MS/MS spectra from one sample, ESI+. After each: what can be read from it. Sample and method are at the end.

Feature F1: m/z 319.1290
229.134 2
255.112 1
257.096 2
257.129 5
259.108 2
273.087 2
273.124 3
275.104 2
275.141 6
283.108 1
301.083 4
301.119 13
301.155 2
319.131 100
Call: Losses from the precursor: H2O to 301.119, CH2O2 to 273.124, C2H6O to 273.087, C2H4O2 to 259.108. RT 145 s.

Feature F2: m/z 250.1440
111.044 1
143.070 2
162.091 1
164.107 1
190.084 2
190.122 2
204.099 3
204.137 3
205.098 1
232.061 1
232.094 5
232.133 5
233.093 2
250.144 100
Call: The ion is C14H20NO3+. A better scan would help confirm this. RT 139 s.
Fragment ions: 111.044 = C6H7O2+; 143.070 = C7H11O3+; 162.091 = C10H12NO+ loss of C4H8O2; 164.107 = C10H14NO+ loss of C4H6O2; 204.137 = C13H18NO+ loss of CH2O2; 232.133 = C14H18NO2+ loss of H2O; 250.144 = C14H20NO3+ precursor

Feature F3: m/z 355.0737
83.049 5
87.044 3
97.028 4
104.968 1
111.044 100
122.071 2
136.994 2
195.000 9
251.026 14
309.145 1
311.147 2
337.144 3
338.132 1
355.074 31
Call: Small ions: 111.044 C6H7O2+, 83.049 C5H7O+. Candidate ion formulas, none certain: C19H16O5P+ (score 0.36, explains 61%). RT 142 s.

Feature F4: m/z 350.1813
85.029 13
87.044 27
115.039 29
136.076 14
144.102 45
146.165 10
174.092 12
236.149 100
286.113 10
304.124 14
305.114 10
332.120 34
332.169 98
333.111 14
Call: Small ions: 146.165 C7H20N3+, 144.102 C7H14NO2+, 136.076 C8H10NO+, 115.039 C5H7O3+, 87.044 C4H7O2+, 85.029 C4H5O2+. RT 107 s.

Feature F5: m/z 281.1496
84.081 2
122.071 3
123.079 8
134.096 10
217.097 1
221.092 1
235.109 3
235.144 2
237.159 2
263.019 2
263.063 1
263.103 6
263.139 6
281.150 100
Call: Ion C14H21N2O4+, likely [M+H]+ of C14H20N2O4; structure open. RT 118 s.
Fragment ions: 84.081 = C5H10N+; 134.096 = C9H12N+; 217.097 = C12H13N2O2+ loss of C2H8O2; 221.092 = C11H13N2O3+ loss of C3H8O; 235.144 = C13H19N2O2+ loss of CH2O2; 237.159 = C13H21N2O2+ loss of CO2; 263.139 = C14H19N2O3+ loss of H2O; 281.150 = C14H21N2O4+ precursor
Candidates for C14H20N2O4 [M+H]+, with the chance of each: CNC(Cc1ccccc1)C(=O)NC(C(=O)O)C(C)O (13%); 2-[[4-(dimethylamino)phenyl]methylamino]pentanedioic acid, CN(C)c1ccc(CNC(CCC(=O)O)C(=O)O)cc1 (6%); none of these (81%)

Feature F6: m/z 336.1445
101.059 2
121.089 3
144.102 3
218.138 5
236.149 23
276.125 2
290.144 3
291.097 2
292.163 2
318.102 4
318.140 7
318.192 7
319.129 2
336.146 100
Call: Small ions: 144.102 C7H14NO2+, 101.059 C5H9O2+. RT 107 s.

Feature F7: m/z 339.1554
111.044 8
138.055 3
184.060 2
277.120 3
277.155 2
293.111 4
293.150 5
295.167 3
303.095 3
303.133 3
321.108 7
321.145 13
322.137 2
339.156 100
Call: Tentative composition C16H23N2O6+. A better scan would help confirm this. RT 140 s.
Fragment ions: 111.044 = C6H7O2+; 138.055 = C7H8NO2+; 184.060 = C8H10NO4+; 277.155 = C15H21N2O3+ loss of CH2O3; 293.150 = C15H21N2O4+ loss of CH2O2; 303.133 = C16H19N2O4+ loss of 2 H2O; 339.156 = C16H23N2O6+ precursor

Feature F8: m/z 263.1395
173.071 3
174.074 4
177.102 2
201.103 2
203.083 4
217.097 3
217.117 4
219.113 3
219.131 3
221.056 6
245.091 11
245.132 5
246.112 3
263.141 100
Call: Losses from the precursor: NH3 to 246.112, C2H6O to 217.097. RT 135 s.

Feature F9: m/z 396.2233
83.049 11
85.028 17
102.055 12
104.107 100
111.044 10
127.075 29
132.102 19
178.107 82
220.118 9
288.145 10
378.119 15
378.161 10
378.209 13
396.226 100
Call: Candidate ion formulas, none certain: C17H34NO9+ (score 0.88, explains 75%). Under C17H34NO9+: assigned ions: 220.118 C9H18NO5+, 178.107 C7H16NO4+, 132.102 C6H14NO2+, 127.075 C7H11O2+, 111.044 C6H7O2+, 104.107 C5H14NO+, 102.055 C4H8NO2+, 85.028 C4H5O2+, 83.049 C5H7O+. RT 144 s.

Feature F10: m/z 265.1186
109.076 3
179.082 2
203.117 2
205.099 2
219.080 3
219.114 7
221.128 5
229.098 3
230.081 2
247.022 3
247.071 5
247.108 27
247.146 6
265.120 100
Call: Ion C13H17N2O4+, likely [M+H]+ of C13H16N2O4; structure open. RT 133 s.
Fragment ions: 109.076 = C6H9N2+; 179.082 = C9H11N2O2+ loss of C4H6O2; 203.117 = C12H15N2O+ loss of CH2O3; 221.128 = C12H17N2O2+ loss of CO2; 230.081 = C13H12NO3+ loss of H2O + NH3; 247.108 = C13H15N2O3+ loss of H2O; 265.120 = C13H17N2O4+ precursor

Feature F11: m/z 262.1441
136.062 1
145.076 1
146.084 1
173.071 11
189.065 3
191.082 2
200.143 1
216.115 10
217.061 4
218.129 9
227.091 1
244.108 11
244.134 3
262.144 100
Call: Tentative composition C15H20NO3+. RT 122 s.

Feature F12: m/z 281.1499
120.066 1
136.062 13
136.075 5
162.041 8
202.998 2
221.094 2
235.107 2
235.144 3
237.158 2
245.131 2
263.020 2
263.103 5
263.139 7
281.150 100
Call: Tentative composition C14H21N2O4+. A better scan would help confirm this. RT 147 s.

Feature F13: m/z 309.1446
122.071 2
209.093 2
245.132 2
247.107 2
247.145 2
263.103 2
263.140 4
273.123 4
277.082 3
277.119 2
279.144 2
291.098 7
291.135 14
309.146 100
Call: Losses from the precursor: H2O to 291.135, 2 H2O to 273.123, CH2O2 to 263.140, C2H6O to 263.103. Small ions: 122.071 C6H8N3+. RT 142 s.

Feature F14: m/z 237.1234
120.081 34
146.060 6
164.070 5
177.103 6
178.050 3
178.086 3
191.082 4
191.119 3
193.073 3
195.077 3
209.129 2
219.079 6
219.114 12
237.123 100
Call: Ion C12H17N2O3+, likely [M+H]+ of C12H16N2O3; structure open. RT 119 s.
Fragment ions: 120.081 = C8H10N+; 146.060 = C9H8NO+ loss of C3H9NO2; 164.070 = C9H10NO2+ loss of C3H7NO; 177.103 = C10H13N2O+ loss of C2H4O2; 178.050 = C9H8NO3+ loss of C3H9N; 178.086 = C10H12NO2+ loss of C2H5NO; 191.082 = C10H11N2O2+ loss of C2H6O; 195.077 = C9H11N2O3+ loss of C3H6; 209.129 = C11H17N2O2+ loss of CO; 237.123 = C12H17N2O3+ precursor

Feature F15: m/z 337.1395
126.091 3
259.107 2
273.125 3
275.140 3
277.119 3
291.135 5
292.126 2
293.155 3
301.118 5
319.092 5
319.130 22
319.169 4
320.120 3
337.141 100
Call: Ion C16H21N2O6+, likely [M+H]+ of C16H20N2O6; structure open. RT 144 s.

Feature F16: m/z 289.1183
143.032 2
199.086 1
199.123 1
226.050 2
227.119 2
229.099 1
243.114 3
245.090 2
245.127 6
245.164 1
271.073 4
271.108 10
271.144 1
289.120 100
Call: Ion C15H17N2O4+, likely [M+H]+ of C15H16N2O4; structure open. RT 144 s.
Fragment ions: 199.086 = C12H11N2O+ loss of C3H6O3; 199.123 = C13H15N2+ loss of C2H2O4; 226.050 = C13H8NO3+ loss of C2H9NO; 227.119 = C14H15N2O+ loss of CH2O3; 243.114 = C14H15N2O2+ loss of CH2O2; 271.108 = C15H15N2O3+ loss of H2O; 289.120 = C15H17N2O4+ precursor
Candidates for C15H16N2O4 [M+H]+, with the chance of each: Apaziquone, Cn1c(C=CCO)c(CO)c2c1C(=O)C=C(N1CC1)C2=O (27%); CC1=NC(=Cc2[nH]c(C)c(C(=O)O)c2C)C(C)=C1C(=O)O (4%); none of these (69%)

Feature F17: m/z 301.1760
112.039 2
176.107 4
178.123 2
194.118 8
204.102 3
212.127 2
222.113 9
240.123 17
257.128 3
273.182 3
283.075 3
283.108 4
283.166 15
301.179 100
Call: Losses from the precursor: H2O to 283.166. Candidate ion formulas, none certain: C14H25N2O5+ (score 0.88, explains 64%). Top candidate: [M+H]+ of C14H24N2O5. Under C14H25N2O5+: assigned ions: 283.166 C14H23N2O4+, 240.123 C12H18NO4+, 222.113 C12H16NO3+, 204.102 C12H14NO2+, 194.118 C11H16NO2+, 178.123 C11H16NO+, 176.107 C11H14NO+, 112.039 C5H6NO2+. RT 136 s.

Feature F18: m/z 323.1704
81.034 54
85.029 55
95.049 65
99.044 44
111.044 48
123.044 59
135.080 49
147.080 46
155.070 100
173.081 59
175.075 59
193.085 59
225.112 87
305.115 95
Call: Small ions: 173.081 C8H13O4+, 123.044 C7H7O2+, 111.044 C6H7O2+, 99.044 C5H7O2+, 95.049 C6H7O+, 85.029 C4H5O2+, 81.034 C5H5O+. RT 108 s.

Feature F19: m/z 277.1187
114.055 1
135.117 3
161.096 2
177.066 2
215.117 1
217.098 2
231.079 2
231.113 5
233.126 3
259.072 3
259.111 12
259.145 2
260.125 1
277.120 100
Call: Losses from the precursor: CH2O2 to 231.113, C2H4O2 to 217.098. Small ions: 135.117 C10H15+, 114.055 C5H8NO2+. RT 129 s.

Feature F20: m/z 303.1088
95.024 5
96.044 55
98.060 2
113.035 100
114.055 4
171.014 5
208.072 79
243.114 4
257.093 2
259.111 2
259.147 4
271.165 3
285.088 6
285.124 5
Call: Candidate ion formulas, none certain: C14H15N4O4+ (score 0.61, explains 69%). Top candidate: [M+H]+ of C14H14N4O4. Under C14H15N4O4+: fragments: 208.072 C9H10N3O3+, 113.035 C4H5N2O2+, 96.044 C5H6NO+, 95.024 C4H3N2O+. RT 117 s.

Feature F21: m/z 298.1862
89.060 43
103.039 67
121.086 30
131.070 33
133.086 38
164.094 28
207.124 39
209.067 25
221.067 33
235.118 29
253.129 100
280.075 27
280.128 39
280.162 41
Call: Tentative composition C12H28NO7+. RT 148 s.
Fragment ions: 89.060 = C4H9O2+; 103.039 = C4H7O3+; 131.070 = C6H11O3+; 133.086 = C6H13O3+; 235.118 = C10H19O6+ loss of C2H9NO; 253.129 = C10H21O7+ loss of C2H7N

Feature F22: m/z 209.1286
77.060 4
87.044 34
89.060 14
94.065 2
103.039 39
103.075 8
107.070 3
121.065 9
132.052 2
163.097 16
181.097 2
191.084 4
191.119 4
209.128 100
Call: Tentative composition C11H17N2O2+. RT 114 s.
Fragment ions: 77.060 = C3H9O2+; 87.044 = C4H7O2+; 94.065 = C6H8N+; 103.075 = C5H11O2+; 121.065 = C8H9O+ loss of C3H8N2O; 181.097 = C9H13N2O2+ loss of C2H4; 191.119 = C11H15N2O+ loss of H2O; 209.128 = C11H17N2O2+ precursor

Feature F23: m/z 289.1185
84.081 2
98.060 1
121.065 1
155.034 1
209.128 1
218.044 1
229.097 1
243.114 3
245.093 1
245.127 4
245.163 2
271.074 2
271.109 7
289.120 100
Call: Ion C15H17N2O4+, likely [M+H]+ of C15H16N2O4; structure open. RT 120 s.
Fragment ions: 84.081 = C5H10N+; 98.060 = C5H8NO+; 121.065 = C8H9O+; 155.034 = C7H7O4+; 218.044 = C11H8NO4+ loss of C4H9N; 229.097 = C13H13N2O2+ loss of C2H4O2; 271.109 = C15H15N2O3+ loss of H2O; 289.120 = C15H17N2O4+ precursor
Candidates for C15H16N2O4 [M+H]+, with the chance of each: Apaziquone, Cn1c(C=CCO)c(CO)c2c1C(=O)C=C(N1CC1)C2=O (42%); none of these (58%)

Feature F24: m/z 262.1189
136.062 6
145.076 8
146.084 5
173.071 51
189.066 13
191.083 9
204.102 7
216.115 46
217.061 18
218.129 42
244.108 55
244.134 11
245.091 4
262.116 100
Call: Ion C13H16N3O3+, likely [M+H]+ of C13H15N3O3; structure open. RT 133 s.
Fragment ions: 145.076 = C9H9N2+; 173.071 = C10H9N2O+ loss of C3H7NO2; 189.066 = C10H9N2O2+ loss of C3H7NO; 204.102 = C12H14NO2+ loss of CH2N2O; 217.061 = C11H9N2O3+ loss of C2H7N; 218.129 = C12H16N3O+ loss of CO2; 244.108 = C13H14N3O2+ loss of H2O; 262.116 = C13H16N3O3+ precursor

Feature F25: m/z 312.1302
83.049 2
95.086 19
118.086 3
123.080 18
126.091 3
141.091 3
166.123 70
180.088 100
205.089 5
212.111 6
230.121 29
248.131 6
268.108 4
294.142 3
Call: Losses from the precursor: C5H8O4 to 180.088. Small ions: 166.123 C10H16NO+, 95.086 C7H11+. RT 130 s.

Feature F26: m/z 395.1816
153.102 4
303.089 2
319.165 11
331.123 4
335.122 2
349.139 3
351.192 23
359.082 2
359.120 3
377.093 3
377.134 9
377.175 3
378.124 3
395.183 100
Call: Tentative composition C19H27N2O7+. Another ion of the same compound would help confirm this. RT 135 s.
Fragment ions: 153.102 = C8H13N2O+; 319.165 = C17H23N2O4+ loss of C2H4O3; 349.139 = C17H21N2O6+ loss of C2H6O; 351.192 = C18H27N2O5+ loss of CO2; 395.183 = C19H27N2O7+ precursor

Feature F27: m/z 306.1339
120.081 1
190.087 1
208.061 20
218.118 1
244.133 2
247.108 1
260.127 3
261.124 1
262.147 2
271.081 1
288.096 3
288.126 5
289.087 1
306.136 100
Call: Losses from the precursor: CH2O2 to 260.127. Candidate ion formulas, none certain: C16H20NO5+ (score 0.81, explains 37%). Top candidate: [M+H]+ of C16H19NO5. Under C16H20NO5+: peaks explained: 260.127 C15H18NO3+, 244.133 C15H18NO2+, 218.118 C13H16NO2+, 208.061 C10H10NO4+, 190.087 C11H12NO2+, 120.081 C8H10N+. RT 109 s.

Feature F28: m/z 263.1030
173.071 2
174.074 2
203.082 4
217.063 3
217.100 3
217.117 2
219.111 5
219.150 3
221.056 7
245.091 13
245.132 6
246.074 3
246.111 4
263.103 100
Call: Tentative composition C13H15N2O4+. RT 131 s.

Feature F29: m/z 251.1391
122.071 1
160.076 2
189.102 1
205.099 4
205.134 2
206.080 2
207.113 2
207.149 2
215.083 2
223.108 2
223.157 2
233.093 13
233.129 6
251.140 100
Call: Tentative composition C13H19N2O3+. RT 120 s.

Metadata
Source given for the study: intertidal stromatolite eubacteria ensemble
Mass spectrometer: Q Exactive
Setting: stromatolite barrage pool
Site: S6
Material: pool water (dissolved organic matter)
Method: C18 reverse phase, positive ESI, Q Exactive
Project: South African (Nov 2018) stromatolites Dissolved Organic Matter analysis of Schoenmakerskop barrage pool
